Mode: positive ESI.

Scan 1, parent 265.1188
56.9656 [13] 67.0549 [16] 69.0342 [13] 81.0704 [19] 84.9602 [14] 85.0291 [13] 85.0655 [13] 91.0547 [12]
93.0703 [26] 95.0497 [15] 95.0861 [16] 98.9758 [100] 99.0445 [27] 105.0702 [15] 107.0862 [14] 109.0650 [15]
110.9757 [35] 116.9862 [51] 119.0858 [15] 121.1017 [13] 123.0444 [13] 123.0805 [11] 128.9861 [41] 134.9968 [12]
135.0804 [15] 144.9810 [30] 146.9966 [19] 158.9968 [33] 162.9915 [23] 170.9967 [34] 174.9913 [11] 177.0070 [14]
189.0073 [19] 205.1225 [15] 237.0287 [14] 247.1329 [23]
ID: The ion is C13H17N2O4+. This scan alone may not settle the call. Some main peaks are unassigned, so the spectrum may be mixed. It comes off at 29 s.

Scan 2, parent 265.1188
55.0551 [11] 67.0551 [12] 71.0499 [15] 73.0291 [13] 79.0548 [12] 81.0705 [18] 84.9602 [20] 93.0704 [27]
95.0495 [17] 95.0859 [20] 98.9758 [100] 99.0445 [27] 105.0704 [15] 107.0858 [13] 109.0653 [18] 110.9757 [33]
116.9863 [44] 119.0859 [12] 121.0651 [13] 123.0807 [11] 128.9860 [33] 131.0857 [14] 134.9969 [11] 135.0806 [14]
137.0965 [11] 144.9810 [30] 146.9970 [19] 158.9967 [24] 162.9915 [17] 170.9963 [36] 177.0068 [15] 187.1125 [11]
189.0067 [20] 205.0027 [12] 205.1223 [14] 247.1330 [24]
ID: The ion is C13H17N2O4+. This scan alone may not settle the call. It comes off at 29 s.

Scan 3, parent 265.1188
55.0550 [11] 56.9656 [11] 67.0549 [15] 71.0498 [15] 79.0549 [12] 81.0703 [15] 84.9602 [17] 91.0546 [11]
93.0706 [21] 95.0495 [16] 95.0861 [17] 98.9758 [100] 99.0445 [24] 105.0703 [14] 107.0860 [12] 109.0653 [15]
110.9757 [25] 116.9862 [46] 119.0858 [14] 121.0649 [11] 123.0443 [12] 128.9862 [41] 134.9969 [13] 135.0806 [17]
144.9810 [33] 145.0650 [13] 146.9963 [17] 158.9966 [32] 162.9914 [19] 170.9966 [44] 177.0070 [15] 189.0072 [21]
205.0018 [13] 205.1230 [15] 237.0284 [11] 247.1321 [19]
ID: The ion is C13H17N2O4+. This scan alone may not settle the call. It comes off at 30 s.

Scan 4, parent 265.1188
55.0551 [15](C4H7+) 67.0549 [16](C5H7+) 71.0496 [16](C4H7O+) 79.0548 [19](C6H7+) 81.0704 [23](C6H9+) 84.9603 [22] 85.0289 [15](C4H5O2+) 85.0654 [18](C5H9O+)
93.0704 [29](C7H9+) 95.0495 [25](C6H7O+) 95.0860 [24](C7H11+) 97.0653 [15](C6H9O+) 98.9758 [100] 99.0445 [27](C5H7O2+) 105.0702 [16](C8H9+) 107.0859 [17](C8H11+)
109.0653 [15](C7H9O+) 109.1015 [14](C8H13+) 110.9757 [34] 116.9861 [52] 119.0856 [20](C9H11+) 123.0806 [15](C8H11O+) 128.9860 [39] 135.0807 [15](C9H11O+)
144.9810 [33] 146.9965 [19] 158.9966 [29] 161.0961 [15](C11H13O+) 162.9914 [25] 170.9965 [39] 173.0602 [16](C11H9O2+) 174.9916 [17]
177.0068 [17] 189.0069 [24] 205.1217 [18] 247.1318 [22]
ID: The ion is C13H17N2O4+. This scan alone may not settle the call. Confidence 0.91. It comes off at 30 s.

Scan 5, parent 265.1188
55.0550 [16](C4H7+) 67.0550 [17](C5H7+) 71.0499 [17](C4H7O+) 81.0705 [17](C6H9+) 84.9603 [23] 85.0654 [18](C5H9O+) 91.0548 [18](C7H7+) 93.0703 [36](C7H9+)
95.0496 [26](C6H7O+) 95.0858 [25](C7H11+) 98.9757 [100] 99.0444 [36](C5H7O2+) 105.0703 [22](C8H9+) 107.0858 [26](C8H11+) 109.0652 [19](C7H9O+) 110.9757 [33]
116.9862 [51] 119.0859 [18](C9H11+) 121.0652 [17](C8H9O+) 123.0444 [16](C7H7O2+) 128.9861 [39] 135.0807 [19](C9H11O+) 144.9808 [30] 145.0649 [17](C10H9O+)
146.9971 [20] 147.0804 [19](C10H11O+) 158.9966 [37] 162.9914 [24] 170.9964 [41] 173.0603 [18](C11H9O2+) 177.0071 [16] 187.1118 [16]
189.0071 [34] 205.1224 [24] 207.1018 [17](C12H15O3+) 247.1319 [32]
ID: The ion is C13H17N2O4+. This scan alone may not settle the call. Confidence 0.91. It comes off at 31 s.

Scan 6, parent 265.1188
67.0549 [22](C5H7+) 71.0498 [19](C4H7O+) 79.0548 [18](C6H7+) 81.0706 [33](C6H9+) 83.0498 [18](C5H7O+) 84.9602 [21] 85.0653 [22](C5H9O+) 91.0549 [19](C7H7+)
93.0704 [40](C7H9+) 95.0496 [26](C6H7O+) 95.0860 [31](C7H11+) 98.9759 [100] 99.0445 [38](C5H7O2+) 105.0702 [23](C8H9+) 107.0859 [19](C8H11+) 109.0650 [23](C7H9O+)
110.9755 [28] 116.9862 [51] 119.0861 [26](C9H11+) 121.1013 [24](C9H13+) 123.0445 [17](C7H7O2+) 123.0808 [17](C8H11O+) 128.9863 [47] 135.0804 [26](C9H11O+)
144.9812 [32] 145.0651 [18](C10H9O+) 146.9967 [25] 158.9962 [37] 162.9914 [21] 170.9965 [44] 187.1117 [19] 189.0077 [28]
205.0866 [19](C12H13O3+) 205.1222 [21] 207.1017 [18](C12H15O3+) 247.1325 [44]
ID: The ion is C13H17N2O4+. This scan alone may not settle the call. Confidence 0.91. It comes off at 32 s.

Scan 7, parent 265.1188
67.0549 [22](C5H7+) 71.0499 [20](C4H7O+) 79.0547 [19](C6H7+) 81.0704 [24](C6H9+) 84.9606 [19] 85.0654 [25](C5H9O+) 91.0546 [18](C7H7+) 93.0704 [36](C7H9+)
95.0495 [21](C6H7O+) 95.0859 [30](C7H11+) 98.9758 [100] 99.0445 [41](C5H7O2+) 105.0702 [22](C8H9+) 107.0862 [18](C8H11+) 109.0652 [27](C7H9O+) 110.9756 [30]
116.9862 [43] 119.0859 [23](C9H11+) 121.0651 [17](C8H9O+) 121.1011 [17](C9H13+) 123.0808 [16](C8H11O+) 128.9859 [32] 135.0807 [24](C9H11O+) 144.9805 [28]
145.0651 [17](C10H9O+) 146.9961 [19] 158.9968 [39] 162.9917 [22] 170.9966 [44] 173.0597 [18](C11H9O2+) 177.0070 [21] 187.1119 [16]
189.0065 [30] 205.1215 [24] 207.1016 [18](C12H15O3+) 247.1328 [34]
ID: The ion is C13H17N2O4+. This scan alone may not settle the call. Confidence 0.91. It comes off at 32 s.

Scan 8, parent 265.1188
56.9656 [16] 67.0548 [17](C5H7+) 71.0499 [18](C4H7O+) 81.0705 [26](C6H9+) 84.9603 [16] 85.0654 [23](C5H9O+) 91.0547 [18](C7H7+) 93.0704 [38](C7H9+)
95.0497 [21](C6H7O+) 95.0860 [24](C7H11+) 98.9758 [100] 99.0445 [36](C5H7O2+) 105.0703 [14](C8H9+) 107.0859 [17](C8H11+) 109.0651 [23](C7H9O+) 110.9755 [28]
116.9862 [40] 119.0860 [23](C9H11+) 121.0649 [16](C8H9O+) 121.1014 [18](C9H13+) 123.0443 [17](C7H7O2+) 123.0806 [16](C8H11O+) 128.9862 [30] 135.0806 [23](C9H11O+)
144.9809 [23] 146.9967 [15] 158.9963 [35] 161.0963 [23](C11H13O+) 162.9912 [20] 170.9963 [31] 173.0599 [14](C11H9O2+) 189.0065 [20]
205.0862 [16](C12H13O3+) 205.1223 [27] 207.1016 [15](C12H15O3+) 247.1328 [29]
ID: The ion is C13H17N2O4+. This scan alone may not settle the call. Confidence 0.91. It comes off at 33 s.

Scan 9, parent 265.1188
55.0550 [26](C4H7+) 67.0550 [23](C5H7+) 69.0342 [20](C4H5O+) 71.0499 [20](C4H7O+) 79.0551 [26](C6H7+) 81.0705 [43](C6H9+) 85.0652 [22](C5H9O+) 91.0547 [23](C7H7+)
93.0705 [45](C7H9+) 95.0495 [33](C6H7O+) 95.0861 [22](C7H11+) 97.0654 [19](C6H9O+) 98.9759 [100] 99.0446 [42](C5H7O2+) 105.0702 [31](C8H9+) 107.0860 [31](C8H11+)
109.0650 [26](C7H9O+) 109.1017 [20](C8H13+) 110.9756 [32] 116.9864 [42] 119.0857 [30](C9H11+) 121.0652 [23](C8H9O+) 121.1014 [21](C9H13+) 123.0444 [25](C7H7O2+)
123.0811 [23](C8H11O+) 128.9861 [37] 131.0860 [20](C10H11+) 135.0800 [26](C9H11O+) 144.9814 [25] 147.0806 [22](C10H11O+) 158.9969 [28] 161.0963 [22](C11H13O+)
170.9965 [36] 189.0071 [21] 205.1227 [36] 247.1326 [41]
ID: The ion is C13H17N2O4+. This scan alone may not settle the call. Confidence 0.91. It comes off at 34 s.

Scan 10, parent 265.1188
55.0552 [18](C4H7+) 67.0548 [21](C5H7+) 71.0499 [24](C4H7O+) 79.0548 [21](C6H7+) 81.0704 [39](C6H9+) 84.9602 [22] 85.0653 [22](C5H9O+) 93.0704 [38](C7H9+)
95.0497 [32](C6H7O+) 95.0861 [24](C7H11+) 98.9758 [100] 99.0445 [49](C5H7O2+) 105.0704 [25](C8H9+) 107.0860 [25](C8H11+) 109.0652 [26](C7H9O+) 110.9758 [32]
116.9860 [36] 117.0701 [20](C9H9+) 119.0860 [25](C9H11+) 121.0651 [20](C8H9O+) 121.1014 [24](C9H13+) 123.0443 [20](C7H7O2+) 123.0806 [20](C8H11O+) 128.9861 [31]
135.0805 [29](C9H11O+) 137.0965 [19](C9H13O+) 144.9810 [22] 146.9968 [18] 149.0961 [22](C10H13O+) 158.9966 [33] 165.0913 [18](C10H13O2+) 170.9961 [35]
189.0070 [30] 205.1225 [28] 229.1230 [18] 247.1321 [48]
ID: The ion is C13H17N2O4+. This scan alone may not settle the call. Confidence 0.91. It comes off at 34 s.

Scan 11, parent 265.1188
55.0550 [23](C4H7+) 67.0548 [34](C5H7+) 71.0498 [29](C4H7O+) 81.0704 [45](C6H9+) 84.9603 [20] 85.0654 [27](C5H9O+) 91.0549 [27](C7H7+) 93.0704 [53](C7H9+)
95.0498 [35](C6H7O+) 95.0862 [30](C7H11+) 98.9757 [100] 99.0444 [54](C5H7O2+) 105.0702 [24](C8H9+) 107.0858 [33](C8H11+) 109.0651 [41](C7H9O+) 110.9756 [34]
116.9861 [38] 119.0859 [32](C9H11+) 121.0652 [23](C8H9O+) 121.1011 [32](C9H13+) 123.0443 [20](C7H7O2+) 123.0805 [25](C8H11O+) 128.9859 [41] 135.0807 [34](C9H11O+)
137.0965 [24](C9H13O+) 144.9814 [33] 158.9967 [30] 159.1170 [23](C12H15+) 161.0961 [23](C11H13O+) 162.9912 [28] 170.9966 [41] 177.0078 [21]
187.1121 [25] 189.0073 [21] 205.1219 [30] 247.1326 [46]
ID: The ion is C13H17N2O4+. This scan alone may not settle the call. Confidence 0.91. It comes off at 35 s.

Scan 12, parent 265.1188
71.0498 [25](C4H7O+) 79.0549 [20](C6H7+) 81.0705 [35](C6H9+) 84.9603 [20] 85.0655 [28](C5H9O+) 91.0547 [23](C7H7+) 93.0704 [55](C7H9+) 95.0497 [37](C6H7O+)
95.0859 [36](C7H11+) 97.0653 [21](C6H9O+) 98.9758 [100] 99.0444 [56](C5H7O2+) 105.0702 [25](C8H9+) 107.0858 [28](C8H11+) 109.0652 [33](C7H9O+) 109.1014 [21](C8H13+)
110.9757 [23] 116.9862 [37] 119.0857 [29](C9H11+) 121.0652 [24](C8H9O+) 121.1016 [24](C9H13+) 123.0441 [21](C7H7O2+) 123.0808 [32](C8H11O+) 128.9860 [39]
135.0810 [25](C9H11O+) 144.9806 [28] 145.0649 [20](C10H9O+) 147.0809 [23](C10H11O+) 158.9969 [26] 159.1170 [20](C12H15+) 161.0959 [20](C11H13O+) 170.9964 [35]
173.0600 [23](C11H9O2+) 189.0072 [21] 205.1224 [26] 247.1321 [55]
ID: The ion is C13H17N2O4+. This scan alone may not settle the call. Confidence 0.91. It comes off at 35 s.

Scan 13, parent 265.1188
55.0549 [24](C4H7+) 67.0549 [21](C5H7+) 69.0705 [18](C5H9+) 71.0497 [27](C4H7O+) 79.0548 [19](C6H7+) 81.0704 [31](C6H9+) 84.9602 [23] 85.0652 [21](C5H9O+)
93.0705 [45](C7H9+) 95.0497 [32](C6H7O+) 95.0859 [31](C7H11+) 98.9757 [100] 99.0445 [39](C5H7O2+) 105.0703 [26](C8H9+) 107.0858 [28](C8H11+) 109.0651 [38](C7H9O+)
109.1015 [18](C8H13+) 110.9759 [32] 116.9861 [39] 119.0860 [31](C9H11+) 121.0650 [18](C8H9O+) 121.1014 [24](C9H13+) 123.0442 [20](C7H7O2+) 123.0806 [26](C8H11O+)
128.9861 [33] 135.0806 [30](C9H11O+) 144.9810 [21] 146.9963 [18] 158.9965 [21] 159.1168 [18](C12H15+) 161.0958 [20](C11H13O+) 162.9913 [18]
170.9969 [26] 205.0862 [18](C12H13O3+) 205.1218 [27] 247.1332 [43]
ID: Best ion formula, uncertain: C13H17N2O4+. Confidence 0.56. It comes off at 36 s.

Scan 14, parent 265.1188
55.0550 [33](C4H7+) 67.0550 [44](C5H7+) 71.0497 [37](C4H7O+) 79.0549 [43](C6H7+) 81.0703 [62](C6H9+) 85.0654 [44](C5H9O+) 91.0549 [40](C7H7+) 93.0702 [70](C7H9+)
95.0496 [59](C6H7O+) 95.0862 [52](C7H11+) 98.9758 [100] 99.0446 [91](C5H7O2+) 105.0703 [50](C8H9+) 107.0858 [47](C8H11+) 109.0653 [48](C7H9O+) 110.9754 [37]
116.9863 [50] 119.0859 [49](C9H11+) 121.0651 [32](C8H9O+) 121.1011 [50](C9H13+) 123.0807 [43](C8H11O+) 128.9862 [44] 135.0805 [53](C9H11O+) 144.9806 [32]
145.0646 [39](C10H9O+) 147.0803 [36](C10H11O+) 158.9961 [42] 159.1168 [35](C12H15+) 161.0960 [36](C11H13O+) 170.9968 [44] 173.0598 [33](C11H9O2+) 183.1014 [32](C10H15O3+)
187.1117 [35] 189.0075 [34] 205.1225 [47] 247.1324 [71]
ID: The ion is C13H17N2O4+. This scan alone may not settle the call. Confidence 0.91. It comes off at 37 s.

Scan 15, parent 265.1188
55.0550 [37](C4H7+) 67.0549 [45](C5H7+) 71.0498 [42](C4H7O+) 79.0549 [42](C6H7+) 81.0704 [66](C6H9+) 85.0651 [53](C5H9O+) 91.0548 [34](C7H7+) 93.0704 [84](C7H9+)
95.0495 [62](C6H7O+) 95.0860 [75](C7H11+) 97.0652 [36](C6H9O+) 98.9757 [100] 99.0444 [79](C5H7O2+) 105.0701 [60](C8H9+) 107.0859 [63](C8H11+) 109.0652 [57](C7H9O+)
109.1016 [33](C8H13+) 116.9859 [50] 119.0858 [55](C9H11+) 121.0651 [49](C8H9O+) 121.1015 [34](C9H13+) 123.0803 [45](C8H11O+) 128.9862 [42] 131.0856 [38](C10H11+)
135.0807 [58](C9H11O+) 145.1011 [42](C11H13+) 149.0963 [43](C10H13O+) 158.9966 [41] 159.1170 [35](C12H15+) 161.0963 [36](C11H13O+) 162.9913 [33] 187.1118 [35]
205.0856 [34](C12H13O3+) 205.1218 [53] 247.1317 [71] 247.1692 [35]
ID: The ion is C13H17N2O4+. This scan alone may not settle the call. Confidence 0.91. It comes off at 39 s.

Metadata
Source given for the study: chemicals
Mass spectrometer: Q Exactive Plus
Setting: Glass surface
Dose: 50 uM
Material: carnitine
Time: 45 min
Data set: Swabbing Project Massive Documents data
